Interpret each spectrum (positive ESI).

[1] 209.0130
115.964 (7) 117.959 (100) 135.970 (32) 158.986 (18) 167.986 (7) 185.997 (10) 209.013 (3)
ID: Likely inorganic or metal-containing ion. Estimated probability 0.80. Observed at 8.4 min.

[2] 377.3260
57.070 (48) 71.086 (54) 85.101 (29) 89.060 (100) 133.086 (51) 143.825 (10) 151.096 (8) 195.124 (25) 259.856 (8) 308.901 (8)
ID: [M+H]+ of C21H44O5; a weak lead is 2-[2-[2-(2-tridecoxyethoxy)ethoxy]ethoxy]ethanol, CCCCCCCCCCCCCOCCOCCOCCOCCO or something close to it. Likely class: Organooxygen compounds. Estimated probability 0.57. Observed at 8.4 min.
Peak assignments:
  151.096 = C6H15O4+
  85.101 = C6H13+
  71.086 = C5H11+
  57.070 = C4H9+
Ranked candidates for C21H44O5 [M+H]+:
  2-[2-[2-(2-tridecoxyethoxy)ethoxy]ethoxy]ethanol, CCCCCCCCCCCCCOCCOCCOCCOCCO, p=0.57
  not listed, p=0.43

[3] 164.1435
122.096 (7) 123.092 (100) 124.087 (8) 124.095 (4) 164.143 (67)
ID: Not annotated. Observed at 8.5 min.

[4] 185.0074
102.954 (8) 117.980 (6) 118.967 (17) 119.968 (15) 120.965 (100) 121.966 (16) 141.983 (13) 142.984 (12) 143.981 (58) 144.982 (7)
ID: Likely inorganic or metal-containing ion. Estimated probability 0.80. Observed at 8.5 min.

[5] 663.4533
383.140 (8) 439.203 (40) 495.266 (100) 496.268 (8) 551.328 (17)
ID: [M+H]+ of C42H63O4P, probably Tris(2,4-di-tert-butylphenyl)phosphate, CC(C)(C)c1ccc(OP(=O)(Oc2ccc(C(C)(C)C)cc2C(C)(C)C)Oc2ccc(C(C)(C)C)cc2C(C)(C)C)c(C(C)(C)C)c1. Likely class: Organic phosphoric acids and derivatives. Estimated probability 0.81. Observed at 8.7 min.
Peak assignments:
  551.328 = C34H48O4P+
  495.266 = C30H40O4P+
  439.203 = C26H32O4P+
  383.140 = C22H24O4P+
Ranked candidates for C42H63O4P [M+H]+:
  Tris(2,4-di-tert-butylphenyl)phosphate, CC(C)(C)c1ccc(OP(=O)(Oc2ccc(C(C)(C)C)cc2C(C)(C)C)Oc2ccc(C(C)(C)C)cc2C(C)(C)C)c(C(C)(C)C)c1, p=0.81
  not listed, p=0.19

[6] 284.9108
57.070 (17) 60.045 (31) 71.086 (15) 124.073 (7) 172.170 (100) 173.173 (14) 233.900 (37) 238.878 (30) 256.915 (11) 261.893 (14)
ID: Losses from the precursor: CO to 256.915. Observed at 8.9 min.

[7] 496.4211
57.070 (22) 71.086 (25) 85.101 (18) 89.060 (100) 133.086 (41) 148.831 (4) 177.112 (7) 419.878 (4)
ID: [M+NH4]+ of C26H54O7; a weak lead is 3,6,9,12,15,18-Hexaoxadotriacontan-1-ol, CCCCCCCCCCCCCCOCCOCCOCCOCCOCCOCCO or something close to it. Likely class: Organooxygen compounds. Estimated probability 0.58. Observed at 9.0 min.
Peak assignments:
  85.101 = C6H13+
  71.086 = C5H11+
  57.070 = C4H9+
Ranked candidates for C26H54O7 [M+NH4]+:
  3,6,9,12,15,18-Hexaoxadotriacontan-1-ol, CCCCCCCCCCCCCCOCCOCCOCCOCCOCCOCCO, p=0.58
  not listed, p=0.42

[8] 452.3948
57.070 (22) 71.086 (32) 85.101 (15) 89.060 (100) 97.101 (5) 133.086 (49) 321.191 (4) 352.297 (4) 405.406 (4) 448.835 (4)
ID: [M+NH4]+ of C24H50O6; a weak lead is CCCCCCCCCCCCCCOCCOCCOCCOCCOCCO or something close to it. Likely class: Organooxygen compounds. Estimated probability 0.51. Observed at 9.0 min.
Peak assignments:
  97.101 = C7H13+
  85.101 = C6H13+
  71.086 = C5H11+
  57.070 = C4H9+
Ranked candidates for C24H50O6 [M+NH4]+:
  CCCCCCCCCCCCCCOCCOCCOCCOCCOCCO, p=0.51
  not listed, p=0.49

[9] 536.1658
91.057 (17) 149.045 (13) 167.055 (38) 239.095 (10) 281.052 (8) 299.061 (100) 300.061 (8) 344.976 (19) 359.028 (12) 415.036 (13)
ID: Likely siloxane background ion. Estimated probability 0.95. Observed at 9.0 min.

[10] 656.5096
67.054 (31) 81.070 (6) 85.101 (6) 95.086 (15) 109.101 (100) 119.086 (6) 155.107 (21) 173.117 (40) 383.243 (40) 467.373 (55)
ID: Best ion formula, uncertain: C37H70NO8+. Observed at 9.0 min.
Peak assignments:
  467.373 = C28H51O5+
  383.243 = C21H35O6+
  173.117 = C9H17O3+
  155.107 = C9H15O2+
  119.086 = C9H11+
  109.101 = C8H13+
  95.086 = C7H11+
  85.101 = C6H13+
  81.070 = C6H9+
  67.054 = C5H7+

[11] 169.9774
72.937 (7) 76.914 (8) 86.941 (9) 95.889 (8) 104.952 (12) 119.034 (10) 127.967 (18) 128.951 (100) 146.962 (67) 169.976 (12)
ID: Likely inorganic or metal-containing ion. Estimated probability 0.80. Observed at 9.0 min.

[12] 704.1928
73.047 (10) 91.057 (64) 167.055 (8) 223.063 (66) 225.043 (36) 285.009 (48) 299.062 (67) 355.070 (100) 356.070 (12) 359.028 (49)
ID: Likely siloxane background ion. Estimated probability 0.95. Observed at 9.1 min.

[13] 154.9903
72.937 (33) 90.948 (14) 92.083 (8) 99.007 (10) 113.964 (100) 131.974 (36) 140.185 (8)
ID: Likely inorganic or metal-containing ion. Estimated probability 0.80. Observed at 9.3 min.

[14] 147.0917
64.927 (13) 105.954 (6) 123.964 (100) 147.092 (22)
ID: Likely inorganic or metal-containing ion. Estimated probability 0.80. Observed at 9.3 min.

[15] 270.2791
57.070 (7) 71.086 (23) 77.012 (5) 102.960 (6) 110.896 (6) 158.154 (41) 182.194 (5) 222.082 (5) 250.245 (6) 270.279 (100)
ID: Ranked ion formulas (unconfirmed): C17H36NO+ (score 0.54, explains 37%). If right, neutral C17H35NO, [M+H]+. Under C17H36NO+: fragment formulas: 158.154 C9H20NO+, 71.086 C5H11+, 57.070 C4H9+. Observed at 9.3 min.

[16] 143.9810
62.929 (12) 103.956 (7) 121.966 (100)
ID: Likely inorganic or metal-containing ion. Estimated probability 0.80. Observed at 9.3 min.

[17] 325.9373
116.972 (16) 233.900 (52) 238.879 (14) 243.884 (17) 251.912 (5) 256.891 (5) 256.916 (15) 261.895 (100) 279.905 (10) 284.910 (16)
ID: Likely inorganic or metal-containing ion. Estimated probability 0.80. Observed at 9.6 min.

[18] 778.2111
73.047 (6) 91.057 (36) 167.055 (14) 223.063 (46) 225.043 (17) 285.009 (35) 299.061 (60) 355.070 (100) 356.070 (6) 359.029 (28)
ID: Likely siloxane background ion. Estimated probability 0.95. Observed at 9.8 min.

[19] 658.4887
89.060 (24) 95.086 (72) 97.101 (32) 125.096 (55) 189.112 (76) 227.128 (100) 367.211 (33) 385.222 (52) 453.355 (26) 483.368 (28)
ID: Best ion formula, uncertain: C36H68NO9+. Observed at 9.8 min.
Peak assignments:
  483.368 = C28H51O6+
  385.222 = C20H33O7+
  227.128 = C12H19O4+
  189.112 = C9H17O4+
  125.096 = C8H13O+
  97.101 = C7H13+
  95.086 = C7H11+

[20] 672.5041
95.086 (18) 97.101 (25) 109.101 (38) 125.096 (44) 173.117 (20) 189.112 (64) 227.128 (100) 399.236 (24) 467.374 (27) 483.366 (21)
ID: Best ion formula, uncertain: C37H70NO9+. Observed at 10.0 min.
Peak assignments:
  483.366 = C28H51O6+
  467.374 = C28H51O5+
  399.236 = C21H35O7+
  227.128 = C12H19O4+
  189.112 = C9H17O4+
  173.117 = C9H17O3+
  125.096 = C8H13O+
  109.101 = C8H13+
  97.101 = C7H13+
  95.086 = C7H11+

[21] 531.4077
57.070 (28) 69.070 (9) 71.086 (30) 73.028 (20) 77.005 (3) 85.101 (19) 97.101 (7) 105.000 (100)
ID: [M+H]+ of C30H58O5S; probably CCCCCCCCCCCCOC(=O)CCSCCC(=O)OCCCCCCC(O)CCCCC or a near isomer. Likely class: Carboxylic acids and derivatives. Estimated probability 0.86. Observed at 10.0 min.
Peak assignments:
  105.000 = C3H5O2S+
  97.101 = C7H13+
  85.101 = C6H13+
  73.028 = C3H5O2+
  71.086 = C5H11+
  69.070 = C5H9+
  57.070 = C4H9+
Ranked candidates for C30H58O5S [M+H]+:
  Didodecyl 3,3'-sulphinylbispropionate, CCCCCCCCCCCCOC(=O)CC[S+]([O-])CCC(=O)OCCCCCCCCCCCC, p=0.30
  CCCCCCCCCCCCOC(=O)CCSCCC(=O)OCCCCCCC(O)CCCCC, p=0.05
  CCCCCCCCCCCCOC(=O)CCSCC(O)C(=O)OCCCCCCCCCCCC, p=0.04
  CC(C)CCCCCCCCCOC(=O)CC[S+]([O-])CCC(=O)OCCCCCCCCCC(C)C (in silico), p=0.03
  CCCCCCCCCCCCOC(=O)CCSCCC(=O)OCCCCCCCCCCCCO (in silico), p=0.03
  not listed, p=0.55

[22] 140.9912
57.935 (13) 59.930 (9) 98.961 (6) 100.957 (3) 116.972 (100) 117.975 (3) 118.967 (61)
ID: Likely inorganic or metal-containing ion. Estimated probability 0.80. Observed at 10.0 min.

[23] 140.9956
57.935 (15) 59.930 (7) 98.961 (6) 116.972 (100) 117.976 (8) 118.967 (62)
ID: Likely inorganic or metal-containing ion. Estimated probability 0.80. Observed at 10.1 min.

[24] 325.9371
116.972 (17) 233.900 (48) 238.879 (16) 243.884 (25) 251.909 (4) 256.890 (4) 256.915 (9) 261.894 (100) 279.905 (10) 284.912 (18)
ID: Likely inorganic or metal-containing ion. Estimated probability 0.80. Observed at 10.1 min.

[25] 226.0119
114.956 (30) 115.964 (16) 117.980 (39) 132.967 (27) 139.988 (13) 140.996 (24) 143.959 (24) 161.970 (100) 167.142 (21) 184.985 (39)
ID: Likely inorganic or metal-containing ion. Estimated probability 0.80. Observed at 10.2 min.

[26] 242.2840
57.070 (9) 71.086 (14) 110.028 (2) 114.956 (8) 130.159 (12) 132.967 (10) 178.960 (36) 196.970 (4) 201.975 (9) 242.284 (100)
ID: Unassigned. Observed at 10.3 min.

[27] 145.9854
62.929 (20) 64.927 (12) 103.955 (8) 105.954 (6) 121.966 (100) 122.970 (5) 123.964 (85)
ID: Likely inorganic or metal-containing ion. Estimated probability 0.80. Observed at 10.6 min.

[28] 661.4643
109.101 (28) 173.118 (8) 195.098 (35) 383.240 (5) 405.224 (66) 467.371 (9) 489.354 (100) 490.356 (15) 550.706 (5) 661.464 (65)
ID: Best ion formula, uncertain: C37H66NaO8+. Observed at 10.7 min.
Peak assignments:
  661.464 = C37H66NaO8+ precursor
  489.354 = C28H50NaO5+
  467.371 = C26H52NaO5+
  405.224 = C21H34NaO6+
  383.240 = C19H36NaO6+
  195.098 = C9H16NaO3+
  173.118 = C9H17O3+
  109.101 = C8H13+

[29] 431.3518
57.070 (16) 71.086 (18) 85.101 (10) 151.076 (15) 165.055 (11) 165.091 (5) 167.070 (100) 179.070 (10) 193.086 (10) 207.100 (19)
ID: Likely formula C28H46O3 ([M+H]+, ion C28H47O3+). Likely class: Prenol lipids. Estimated probability 0.75. Observed at 10.8 min.
Peak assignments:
  193.086 = C11H13O3+
  179.070 = C10H11O3+
  167.070 = C9H11O3+
  165.091 = C10H13O2+
  165.055 = C9H9O3+
  151.076 = C9H11O2+
  85.101 = C6H13+
  71.086 = C5H11+
  57.070 = C4H9+
Ranked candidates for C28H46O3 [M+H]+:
  CC(=CCC1=C(O)C(C)=C(C)C(=O)C1=O)CCCC(C)CCCC(C)CCCC(C)C, p=0.25
  CC1=C(C)C2=C(CCC(C)(CCCC(C)CCCC(C)CCCC(C)C)O2)C(=O)C1=O, p=0.19
  2-hexadecyl-2,7,8-trimethyl-3,4-dihydrochromene-5,6-dione, CCCCCCCCCCCCCCCCC1(C)CCC2=C(O1)C(C)=C(C)C(=O)C2=O, p=0.03
  not listed, p=0.53

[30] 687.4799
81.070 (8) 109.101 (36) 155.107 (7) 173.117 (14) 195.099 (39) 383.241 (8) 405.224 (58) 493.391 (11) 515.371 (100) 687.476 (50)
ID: Best ion formula, uncertain: C39H68NaO8+. Observed at 10.8 min.
Peak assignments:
  687.476 = C39H68NaO8+ precursor
  515.371 = C30H52NaO5+
  405.224 = C21H34NaO6+
  383.241 = C19H36NaO6+
  195.099 = C9H16NaO3+
  173.117 = C9H17O3+
  155.107 = C9H15O2+
  109.101 = C8H13+
  81.070 = C6H9+

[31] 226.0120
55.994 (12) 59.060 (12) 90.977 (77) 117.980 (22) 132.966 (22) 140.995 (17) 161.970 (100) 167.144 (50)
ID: Likely inorganic or metal-containing ion. Estimated probability 0.65. Observed at 11.0 min.

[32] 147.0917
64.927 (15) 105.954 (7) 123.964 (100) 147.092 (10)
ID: Likely inorganic or metal-containing ion. Estimated probability 0.80. Observed at 11.0 min.

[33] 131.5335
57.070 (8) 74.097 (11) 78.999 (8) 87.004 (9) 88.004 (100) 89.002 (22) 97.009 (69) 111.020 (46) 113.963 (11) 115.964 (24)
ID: Not annotated. Observed at 11.0 min.

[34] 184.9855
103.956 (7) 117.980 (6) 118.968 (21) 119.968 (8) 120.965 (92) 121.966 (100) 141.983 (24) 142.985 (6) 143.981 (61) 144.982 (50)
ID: Likely inorganic or metal-containing ion. Estimated probability 0.80. Observed at 11.1 min.

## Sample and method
Instrument: Q Exactive
Run type: blank
Method: LC-MS/MS, Q Exactive, DDA
Title: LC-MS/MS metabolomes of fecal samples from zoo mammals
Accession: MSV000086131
